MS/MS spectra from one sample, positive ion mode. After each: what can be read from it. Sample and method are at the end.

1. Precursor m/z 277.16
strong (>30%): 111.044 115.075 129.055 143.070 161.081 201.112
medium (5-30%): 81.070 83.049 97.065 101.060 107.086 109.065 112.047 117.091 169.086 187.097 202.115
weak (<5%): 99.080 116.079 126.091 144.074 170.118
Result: By mass alone: 107.086 C8H11+, 81.070 C6H9+. No confident formula. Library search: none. Elutes at 378 s.

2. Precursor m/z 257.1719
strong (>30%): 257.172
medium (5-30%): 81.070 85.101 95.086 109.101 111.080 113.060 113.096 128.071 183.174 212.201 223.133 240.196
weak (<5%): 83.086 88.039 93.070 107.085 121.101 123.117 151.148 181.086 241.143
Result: By mass alone: 85.101 C6H13+. No confident formula. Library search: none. Elutes at 383 s.

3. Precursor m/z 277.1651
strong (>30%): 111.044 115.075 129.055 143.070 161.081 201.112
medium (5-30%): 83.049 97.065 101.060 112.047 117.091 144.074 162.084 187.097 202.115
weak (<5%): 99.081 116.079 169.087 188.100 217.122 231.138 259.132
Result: No confident formula. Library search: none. Elutes at 384 s.

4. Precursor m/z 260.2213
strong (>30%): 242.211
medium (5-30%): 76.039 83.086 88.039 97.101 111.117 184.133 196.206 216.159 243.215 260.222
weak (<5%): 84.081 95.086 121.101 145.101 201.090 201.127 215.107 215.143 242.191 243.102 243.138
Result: By mass alone: 111.117 C8H15+, 97.101 C7H13+, 88.039 C3H6NO2+, 83.086 C6H11+, 76.039 C2H6NO2+. No confident formula. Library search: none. Elutes at 395 s.

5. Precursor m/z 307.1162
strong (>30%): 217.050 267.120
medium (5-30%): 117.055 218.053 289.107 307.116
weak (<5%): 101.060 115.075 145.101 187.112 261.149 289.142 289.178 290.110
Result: By mass alone: 117.055 C5H9O3+. No confident formula. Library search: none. Elutes at 399 s.

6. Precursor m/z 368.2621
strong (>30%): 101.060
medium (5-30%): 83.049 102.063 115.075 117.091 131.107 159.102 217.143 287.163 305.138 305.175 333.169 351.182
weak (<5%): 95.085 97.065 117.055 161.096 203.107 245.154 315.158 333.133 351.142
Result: No confident formula. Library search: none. Elutes at 400 s.

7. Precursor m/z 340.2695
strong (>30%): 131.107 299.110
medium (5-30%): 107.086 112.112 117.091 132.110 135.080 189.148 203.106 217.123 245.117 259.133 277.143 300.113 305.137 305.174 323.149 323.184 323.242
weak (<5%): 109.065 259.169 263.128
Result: By mass alone: 112.112 C7H14N+, 107.086 C8H11+. No confident formula. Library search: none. Elutes at 406 s.

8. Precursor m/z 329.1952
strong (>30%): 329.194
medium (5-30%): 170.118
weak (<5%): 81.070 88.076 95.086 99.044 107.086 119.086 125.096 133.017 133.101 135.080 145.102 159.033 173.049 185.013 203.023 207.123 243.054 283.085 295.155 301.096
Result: By mass alone: 145.102 C11H13+, 119.086 C9H11+, 107.086 C8H11+, 95.086 C7H11+, 88.076 C4H10NO+, 81.070 C6H9+. No confident formula. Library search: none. Elutes at 408 s.

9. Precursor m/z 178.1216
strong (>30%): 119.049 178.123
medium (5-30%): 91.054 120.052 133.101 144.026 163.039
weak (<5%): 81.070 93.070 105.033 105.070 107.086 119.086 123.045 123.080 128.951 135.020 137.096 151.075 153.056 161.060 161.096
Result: By mass alone: 133.101 C10H13+, 119.086 C9H11+, 105.070 C8H9+, 91.054 C7H7+. Commonly read as 91.054 (benzyl or tropylium), though other structures fit. No confident formula. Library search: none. Elutes at 408 s.

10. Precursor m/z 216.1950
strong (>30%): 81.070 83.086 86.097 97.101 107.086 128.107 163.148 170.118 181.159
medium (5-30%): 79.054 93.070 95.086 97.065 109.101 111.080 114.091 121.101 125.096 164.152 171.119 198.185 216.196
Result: By mass alone: 97.101 C7H13+, 86.097 C5H12N+, 83.086 C6H11+. Commonly read as 86.097 (leucine or isoleucine immonium), though other structures fit. No confident formula. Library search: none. Elutes at 410 s.

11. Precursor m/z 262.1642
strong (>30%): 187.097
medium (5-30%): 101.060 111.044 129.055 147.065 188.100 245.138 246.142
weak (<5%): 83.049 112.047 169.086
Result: No confident formula. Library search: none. Elutes at 410 s.

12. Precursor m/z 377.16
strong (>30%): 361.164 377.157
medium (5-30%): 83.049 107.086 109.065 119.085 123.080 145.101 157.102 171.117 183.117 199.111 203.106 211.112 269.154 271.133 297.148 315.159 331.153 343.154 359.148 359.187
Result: Reads as metal adduct ion. Estimated probability 0.53. Elutes at 413 s.

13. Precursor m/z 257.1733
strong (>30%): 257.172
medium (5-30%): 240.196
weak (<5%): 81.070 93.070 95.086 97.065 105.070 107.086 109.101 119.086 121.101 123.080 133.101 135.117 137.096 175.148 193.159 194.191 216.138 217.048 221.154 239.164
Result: By mass alone: 135.117 C10H15+, 109.101 C8H13+, 107.086 C8H11+, 95.086 C7H11+, 93.070 C7H9+, 81.070 C6H9+. No confident formula. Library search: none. Elutes at 415 s.

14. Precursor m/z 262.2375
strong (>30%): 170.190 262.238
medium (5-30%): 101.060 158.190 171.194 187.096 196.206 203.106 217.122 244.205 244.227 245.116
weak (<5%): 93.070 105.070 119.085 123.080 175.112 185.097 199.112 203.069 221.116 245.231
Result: By mass alone: 170.190 C11H24N+, 158.190 C10H24N+. No confident formula. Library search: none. Elutes at 416 s.

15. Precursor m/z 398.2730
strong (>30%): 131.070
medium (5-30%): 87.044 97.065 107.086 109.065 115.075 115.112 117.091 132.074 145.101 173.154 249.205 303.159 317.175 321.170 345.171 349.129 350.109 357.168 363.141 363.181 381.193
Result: By mass alone: 145.101 C11H13+, 107.086 C8H11+, 87.044 C4H7O2+. No confident formula. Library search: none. Elutes at 419 s.

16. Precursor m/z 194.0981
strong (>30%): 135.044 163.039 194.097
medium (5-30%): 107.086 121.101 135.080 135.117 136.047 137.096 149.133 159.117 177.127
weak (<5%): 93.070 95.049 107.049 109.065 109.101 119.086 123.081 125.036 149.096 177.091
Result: By mass alone: 135.117 C10H15+, 121.101 C9H13+, 119.086 C9H11+, 107.086 C8H11+, 93.070 C7H9+. No confident formula. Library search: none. Elutes at 422 s.

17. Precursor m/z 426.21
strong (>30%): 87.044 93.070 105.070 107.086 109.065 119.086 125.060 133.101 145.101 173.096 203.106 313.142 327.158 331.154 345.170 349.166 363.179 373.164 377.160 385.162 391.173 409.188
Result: By mass alone: 145.101 C11H13+, 119.086 C9H11+, 107.086 C8H11+, 93.070 C7H9+, 87.044 C4H7O2+. No confident formula. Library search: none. Elutes at 425 s.

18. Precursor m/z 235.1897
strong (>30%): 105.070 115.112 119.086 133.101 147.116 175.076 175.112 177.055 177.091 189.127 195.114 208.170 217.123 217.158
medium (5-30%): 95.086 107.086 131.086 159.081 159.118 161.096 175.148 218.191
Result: No confident formula. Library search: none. Elutes at 426 s.

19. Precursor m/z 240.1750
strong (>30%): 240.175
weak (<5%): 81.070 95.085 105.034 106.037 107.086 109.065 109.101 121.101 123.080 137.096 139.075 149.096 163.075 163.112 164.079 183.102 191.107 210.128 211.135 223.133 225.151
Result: By mass alone: 121.101 C9H13+, 109.101 C8H13+, 107.086 C8H11+, 95.085 C7H11+, 81.070 C6H9+. No confident formula. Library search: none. Elutes at 433 s.

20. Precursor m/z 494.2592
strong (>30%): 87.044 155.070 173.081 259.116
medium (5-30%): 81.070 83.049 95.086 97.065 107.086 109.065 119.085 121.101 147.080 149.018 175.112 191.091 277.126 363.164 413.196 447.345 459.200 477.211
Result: By mass alone: 119.085 C9H11+, 107.086 C8H11+, 95.086 C7H11+, 87.044 C4H7O2+, 81.070 C6H9+. No confident formula. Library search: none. Elutes at 435 s.

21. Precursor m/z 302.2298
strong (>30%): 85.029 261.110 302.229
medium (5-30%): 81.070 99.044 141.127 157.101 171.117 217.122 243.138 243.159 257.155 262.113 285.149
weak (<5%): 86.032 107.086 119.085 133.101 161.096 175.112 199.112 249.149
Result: By mass alone: 85.029 C4H5O2+, 81.070 C6H9+. No confident formula. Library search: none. Elutes at 437 s.

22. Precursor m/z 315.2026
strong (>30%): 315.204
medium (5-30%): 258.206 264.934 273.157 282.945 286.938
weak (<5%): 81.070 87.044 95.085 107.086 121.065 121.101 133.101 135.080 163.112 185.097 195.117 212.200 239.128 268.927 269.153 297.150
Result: By mass alone: 107.086 C8H11+, 95.085 C7H11+, 87.044 C4H7O2+, 81.070 C6H9+. No confident formula. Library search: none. Elutes at 442 s.

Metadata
Source given for the study: environmental samples
Instrument: Q Exactive
Study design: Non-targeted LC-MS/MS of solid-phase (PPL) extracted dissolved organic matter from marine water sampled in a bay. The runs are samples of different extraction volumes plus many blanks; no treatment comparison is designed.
Preparation in this study: Seawater extracted on PPL solid-phase cartridges, eluted with methanol; LC-MS/MS in positive mode on a Q Exactive.
Material: seawater dissolved organic matter
Extract: PPL solid-phase extraction
Method: positive mode
Dataset: Marine DOM Hawaii K-Bay Survey
